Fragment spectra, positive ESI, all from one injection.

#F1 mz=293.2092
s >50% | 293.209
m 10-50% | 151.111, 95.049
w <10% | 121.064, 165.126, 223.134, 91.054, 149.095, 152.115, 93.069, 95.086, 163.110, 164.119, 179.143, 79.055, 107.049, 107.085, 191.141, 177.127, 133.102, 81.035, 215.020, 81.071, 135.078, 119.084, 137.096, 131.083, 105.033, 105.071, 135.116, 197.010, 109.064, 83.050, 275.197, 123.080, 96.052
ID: Tentative composition C18H29O3+. A better scan would help confirm this. (p = 0.77). Observed at 377 s.
Peak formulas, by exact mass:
  293.209 precursor
  223.134 C13H19O3+ (loss of C5H10)
  179.143 C12H19O+ (loss of C6H10O2)
  177.127 C12H17O+ (loss of C6H12O2)
  151.111 C10H15O+ (loss of C8H14O2)
  149.095 C10H13O+ (loss of C8H16O2)
  137.096 C9H13O+ (loss of C9H16O2)
  135.116 C10H15+ (loss of C8H14O3)
  133.102 C10H13+ (loss of C8H16O3)
  121.064 C8H9O+ (loss of C10H20O2)
  109.064 C7H9O+ (loss of C11H20O2)
  107.085 C8H11+ (loss of C10H18O3)
  107.049 C7H7O+ (loss of C11H22O2)
  105.071 C8H9+ (loss of C10H20O3)
  105.033 C7H5O+ (loss of C11H24O2)
  95.086 C7H11+ (loss of C11H18O3)
  95.049 C6H7O+ (loss of C12H22O2)
  93.069 C7H9+
  91.054 C7H7+
  81.071 C6H9+
  81.035 C5H5O+
  79.055 C6H7+

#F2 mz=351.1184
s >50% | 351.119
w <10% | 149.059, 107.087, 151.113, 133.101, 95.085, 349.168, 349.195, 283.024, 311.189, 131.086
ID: [M+Na]+ of C19H20O5; best candidate, uncertain: 2-(2-benzoyloxyethoxy)ethyl 4-methylbenzoate, Cc1ccc(C(=O)OCCOCCOC(=O)c2ccccc2)cc1. Class: Benzene and substituted derivatives. This ion alone may not settle the call. (p = 0.54). Observed at 382 s.
Peak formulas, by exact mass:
  351.119 precursor
  151.113 C10H15O+
  131.086 C10H11+
  107.087 C8H11+

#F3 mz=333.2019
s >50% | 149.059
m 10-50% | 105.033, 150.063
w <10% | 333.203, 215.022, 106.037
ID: Tentative composition C18H30NaO4+. This ion alone may not settle the call. (p = 0.57). Observed at 383 s.

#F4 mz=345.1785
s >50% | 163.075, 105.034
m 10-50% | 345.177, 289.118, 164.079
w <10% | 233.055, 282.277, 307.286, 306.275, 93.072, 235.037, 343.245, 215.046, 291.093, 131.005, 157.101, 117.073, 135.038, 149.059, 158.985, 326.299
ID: Tentative composition C15H31NaO5P+. A better scan would help confirm this. (p = 0.68). Observed at 391 s.
Structure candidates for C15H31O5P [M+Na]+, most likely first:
  butyl 3-dibutoxyphosphorylpropanoate, CCCCOC(=O)CCP(=O)(OCCCC)OCCCC 0.29
  butyl 2-dibutoxyphosphorylpropanoate, CCCCOC(=O)C(C)P(=O)(OCCCC)OCCCC 0.04
  not listed 0.67
Peak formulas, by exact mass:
  289.118 C11H23NaO5P+ (loss of C4H8)
  233.055 C7H15NaO5P+ (loss of C8H16)
  215.046 C7H13NaO4P+ (loss of C8H18O)
  105.034 C7H5O+
  93.072 C7H9+

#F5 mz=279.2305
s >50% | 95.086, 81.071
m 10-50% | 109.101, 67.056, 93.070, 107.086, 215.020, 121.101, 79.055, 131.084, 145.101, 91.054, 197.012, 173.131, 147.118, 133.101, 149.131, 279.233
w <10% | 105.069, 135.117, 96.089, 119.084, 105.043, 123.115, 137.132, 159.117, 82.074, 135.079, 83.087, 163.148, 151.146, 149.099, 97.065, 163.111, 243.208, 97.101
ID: Probably FA 18:3, C18H30O2, as [M+H]+. (p = 0.81). Observed at 396 s.
Peak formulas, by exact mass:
  279.233 precursor
  163.148 C12H19+ (loss of C6H12O2)
  163.111 C11H15O+ (loss of C7H16O)
  147.118 C11H15+ (loss of C7H16O2)
  145.101 C11H13+ (loss of C7H18O2)
  137.132 C10H17+ (loss of C8H14O2)
  135.117 C10H15+ (loss of C8H16O2)
  135.079 C9H11O+ (loss of C9H20O)
  133.101 C10H13+ (loss of C8H18O2)
  131.084 C10H11+ (loss of C8H20O2)
  123.115 C9H15+ (loss of C9H16O2)
  121.101 C9H13+ (loss of C9H18O2)
  109.101 C8H13+ (loss of C10H18O2)
  107.086 C8H11+ (loss of C10H20O2)
  105.069 C8H9+ (loss of C10H22O2)
  97.065 C6H9O+ (loss of C12H22O)
  95.086 C7H11+ (loss of C11H20O2)
  93.070 C7H9+ (loss of C11H22O2)
  91.054 C7H7+ (loss of C11H24O2)
  83.087 C6H11+ (loss of C12H20O2)
  81.071 C6H9+ (loss of C12H22O2)
  79.055 C6H7+

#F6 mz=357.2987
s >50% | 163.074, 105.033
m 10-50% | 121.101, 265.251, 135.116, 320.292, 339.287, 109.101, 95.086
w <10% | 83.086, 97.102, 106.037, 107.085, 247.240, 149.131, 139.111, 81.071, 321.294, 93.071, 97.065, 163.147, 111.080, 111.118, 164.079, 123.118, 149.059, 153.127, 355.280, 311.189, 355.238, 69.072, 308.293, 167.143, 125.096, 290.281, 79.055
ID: Ion formula C21H41O4+; adduct and structure open. Class: Glycerolipids. (p = 1.00). Observed at 398 s.
Peak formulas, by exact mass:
  339.287 C21H39O3+ (loss of H2O)
  265.251 C18H33O+ (loss of C3H8O3)
  247.240 C18H31+ (loss of C3H10O4)
  163.147 C12H19+ (loss of C9H22O4)
  149.131 C11H17+
  139.111 C9H15O+
  135.116 C10H15+
  123.118 C9H15+
  121.101 C9H13+
  111.118 C8H15+
  111.080 C7H11O+
  109.101 C8H13+
  107.085 C8H11+
  105.033 C7H5O+
  97.102 C7H13+
  97.065 C6H9O+
  95.086 C7H11+
  93.071 C7H9+
  83.086 C6H11+
  81.071 C6H9+

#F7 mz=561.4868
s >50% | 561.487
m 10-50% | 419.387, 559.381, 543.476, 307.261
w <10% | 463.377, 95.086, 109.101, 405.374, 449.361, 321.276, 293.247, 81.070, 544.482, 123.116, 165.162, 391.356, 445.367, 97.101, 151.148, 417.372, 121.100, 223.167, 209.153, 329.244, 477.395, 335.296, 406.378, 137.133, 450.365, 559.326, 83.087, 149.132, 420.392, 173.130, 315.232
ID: Tentative composition C36H65O4+. A better scan would help confirm this. (p = 0.71). Observed at 405 s.
Peak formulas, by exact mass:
  561.487 precursor
  543.476 C36H63O3+ (loss of H2O)
  477.395 C30H53O4+ (loss of C6H12)
  463.377 C29H51O4+ (loss of C7H14)
  449.361 C28H49O4+ (loss of C8H16)
  445.367 C29H49O3+ (loss of C7H16O)
  419.387 C28H51O2+ (loss of C8H14O2)
  417.372 C28H49O2+ (loss of C8H16O2)
  405.374 C27H49O2+ (loss of C9H16O2)
  391.356 C26H47O2+ (loss of C10H18O2)
  335.296 C22H39O2+
  321.276 C21H37O2+
  307.261 C20H35O2+
  293.247 C19H33O2+
  223.167 C14H23O2+
  209.153 C13H21O2+
  151.148 C11H19+
  149.132 C11H17+
  137.133 C10H17+
  123.116 C9H15+
  121.100 C9H13+
  109.101 C8H13+
  97.101 C7H13+
  95.086 C7H11+
  83.087 C6H11+
  81.070 C6H9+

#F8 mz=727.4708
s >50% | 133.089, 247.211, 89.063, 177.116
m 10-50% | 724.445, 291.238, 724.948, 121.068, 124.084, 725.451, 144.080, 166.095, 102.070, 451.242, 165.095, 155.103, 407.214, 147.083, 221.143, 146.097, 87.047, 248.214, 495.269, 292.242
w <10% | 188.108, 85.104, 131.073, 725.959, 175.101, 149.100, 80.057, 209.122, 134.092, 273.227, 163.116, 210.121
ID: Tentative composition C37H68NaO12+. This ion alone may not settle the call. Observed at 418 s.

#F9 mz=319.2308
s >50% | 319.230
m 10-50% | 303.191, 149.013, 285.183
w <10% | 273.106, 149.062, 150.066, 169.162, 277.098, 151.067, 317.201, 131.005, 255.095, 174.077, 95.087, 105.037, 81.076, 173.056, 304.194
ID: Tentative composition C20H31O3+. A better scan would help confirm this. Observed at 426 s.

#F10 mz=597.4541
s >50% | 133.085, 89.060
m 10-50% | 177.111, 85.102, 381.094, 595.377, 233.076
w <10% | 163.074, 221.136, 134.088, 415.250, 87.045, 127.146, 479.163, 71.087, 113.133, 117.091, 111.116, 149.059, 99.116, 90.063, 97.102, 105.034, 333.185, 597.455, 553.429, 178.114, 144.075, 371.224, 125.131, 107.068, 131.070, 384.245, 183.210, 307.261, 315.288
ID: Likely formula C31H64O10 ([M+H]+, ion C31H65O10+). Class: Organooxygen compounds. (p = 0.78). Observed at 437 s.
Structure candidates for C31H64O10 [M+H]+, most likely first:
  CCCCCCCCCCCCCOCCOCCOCCOCCOCCOCCOCCOCCOCCO 0.34
  CCCCCCCCCCC(C)COCCOCCOCCOCCOCCOCCOCCOCCOCCO 0.04
  CC(C)CCCCCCCCCCOCCOCCOCCOCCOCCOCCOCCOCCOCCO 0.04
  CCCCCCCC(CCCCC)OCCOCCOCCOCCOCCOCCOCCOCCOCCO 0.03
  not listed 0.55
Peak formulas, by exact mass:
  597.455 precursor
  177.111 C8H17O4+
  149.059 C9H9O2+
  133.085 C6H13O3+
  117.091 C6H13O2+
  113.133 C8H17+
  111.116 C8H15+
  89.060 C4H9O2+
  87.045 C4H7O2+
  85.102 C6H13+
  71.087 C5H11+

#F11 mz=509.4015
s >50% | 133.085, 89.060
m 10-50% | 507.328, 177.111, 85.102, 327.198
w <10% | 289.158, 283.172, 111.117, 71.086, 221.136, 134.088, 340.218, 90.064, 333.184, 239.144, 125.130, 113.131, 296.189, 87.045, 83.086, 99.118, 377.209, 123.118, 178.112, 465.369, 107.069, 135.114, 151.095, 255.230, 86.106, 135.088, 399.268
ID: Tentative composition C27H57O8+. (p = 0.52). Observed at 438 s.
Structure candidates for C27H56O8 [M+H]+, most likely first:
  CCCCCCCCCCCCCOCCOCCOCCOCCOCCOCCOCCO 0.21
  CC(C)CCCCCCCCCCOCCOCCOCCOCCOCCOCCOCCO 0.04
  not listed 0.75
Peak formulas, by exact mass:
  113.131 C8H17+
  111.117 C8H15+
  87.045 C4H7O2+
  85.102 C6H13+
  71.086 C5H11+

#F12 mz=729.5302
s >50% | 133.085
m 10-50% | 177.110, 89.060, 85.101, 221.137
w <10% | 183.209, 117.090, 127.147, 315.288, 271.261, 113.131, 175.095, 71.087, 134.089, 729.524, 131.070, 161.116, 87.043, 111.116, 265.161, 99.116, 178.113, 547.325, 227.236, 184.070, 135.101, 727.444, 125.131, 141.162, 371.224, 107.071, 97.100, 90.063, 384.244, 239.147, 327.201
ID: [M+H]+ of C37H76O13; a weak lead is CCCCCCCCCCCCCOCCOCCOCCOCCOCCOCCOCCOCCOCCOCCOCCOCCO or something close to it. Class: Organooxygen compounds. (p = 0.51). Observed at 439 s.
Structure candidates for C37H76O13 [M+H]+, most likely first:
  CCCCCCCCCCCCCOCCOCCOCCOCCOCCOCCOCCOCCOCCOCCOCCOCCO 0.36
  CC(C)CCCCCCCCCCOCCOCCOCCOCCOCCOCCOCCOCCOCCOCCOCCOCCO 0.06
  CCCCCCC(CCCCC)COCCOCCOCCOCCOCCOCCOCCOCCOCCOCCOCCOCCO 0.05
  CCCCCCCC(CCCCC)OCCOCCOCCOCCOCCOCCOCCOCCOCCOCCOCCOCCO 0.04
  not listed 0.49
Peak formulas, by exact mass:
  315.288 C19H39O3+
  271.261 C17H35O2+
  265.161 C19H21O+
  221.137 C10H21O5+
  183.209 C13H27+
  133.085 C6H13O3+
  131.070 C6H11O3+
  127.147 C9H19+
  117.090 C6H13O2+
  113.131 C8H17+
  111.116 C8H15+
  89.060 C4H9O2+
  87.043 C4H7O2+
  85.101 C6H13+
  71.087 C5H11+

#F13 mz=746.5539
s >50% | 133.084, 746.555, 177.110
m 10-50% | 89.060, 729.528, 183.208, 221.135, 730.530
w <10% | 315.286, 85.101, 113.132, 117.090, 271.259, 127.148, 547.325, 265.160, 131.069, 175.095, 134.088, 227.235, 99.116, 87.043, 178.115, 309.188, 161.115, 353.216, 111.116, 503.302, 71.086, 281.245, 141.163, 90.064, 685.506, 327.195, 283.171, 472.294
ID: Tentative composition C37H80NO13+. (p = 0.53). Observed at 441 s.
Structure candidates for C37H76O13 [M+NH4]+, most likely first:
  CCCCCCCCCCCCCOCCOCCOCCOCCOCCOCCOCCOCCOCCOCCOCCOCCO 0.28
  CC(C)CCCCCCCCCCOCCOCCOCCOCCOCCOCCOCCOCCOCCOCCOCCOCCO 0.04
  CCCCCCC(CCCCC)COCCOCCOCCOCCOCCOCCOCCOCCOCCOCCOCCOCCO 0.03
  not listed 0.65
Peak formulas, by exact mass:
  730.530 C36H76NO13+ (loss of CH4)
  265.160 C19H21O+
  227.235 C15H31O+
  221.135 C17H17+
  175.095 C8H15O4+
  133.084 C6H13O3+
  131.069 C6H11O3+
  127.148 C9H19+
  117.090 C6H13O2+
  113.132 C8H17+
  99.116 C7H15+
  89.060 C4H9O2+
  87.043 C4H7O2+
  85.101 C6H13+

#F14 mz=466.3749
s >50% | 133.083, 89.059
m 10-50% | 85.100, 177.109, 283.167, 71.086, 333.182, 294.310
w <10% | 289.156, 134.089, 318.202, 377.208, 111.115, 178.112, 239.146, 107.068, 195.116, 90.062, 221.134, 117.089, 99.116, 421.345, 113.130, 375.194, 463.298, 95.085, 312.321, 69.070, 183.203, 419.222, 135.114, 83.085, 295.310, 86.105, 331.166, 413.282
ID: Ion formula C24H52NO7+; adduct and structure open. A better scan would help confirm this. Much of the strong signal is not assigned to this ion. Observed at 443 s.

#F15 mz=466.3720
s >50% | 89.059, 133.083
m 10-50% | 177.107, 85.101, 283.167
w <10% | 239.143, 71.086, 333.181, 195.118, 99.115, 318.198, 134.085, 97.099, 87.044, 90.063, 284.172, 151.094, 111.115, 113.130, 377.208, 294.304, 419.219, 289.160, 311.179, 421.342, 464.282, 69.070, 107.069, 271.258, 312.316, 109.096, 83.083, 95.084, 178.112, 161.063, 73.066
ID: Likely formula C24H48O7 ([M+NH4]+, ion C24H52NO7+). Much of the strong signal is not assigned to this ion. Observed at 445 s.

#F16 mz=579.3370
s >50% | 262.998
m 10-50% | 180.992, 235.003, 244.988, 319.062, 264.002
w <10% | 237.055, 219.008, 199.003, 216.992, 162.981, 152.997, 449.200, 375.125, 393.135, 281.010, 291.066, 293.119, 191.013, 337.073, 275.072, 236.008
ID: Tentative composition C28H52O10P+. A better scan would help confirm this. Observed at 494 s.

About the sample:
Species: Homo sapiens
Acquired on: maXis
Preparation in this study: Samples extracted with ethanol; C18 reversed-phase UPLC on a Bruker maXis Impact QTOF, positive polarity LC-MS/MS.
Material: feces
Method: C18 RP-UPLC maXis Impact positive mode
Clinical group: healthy late preterm infant
Tags: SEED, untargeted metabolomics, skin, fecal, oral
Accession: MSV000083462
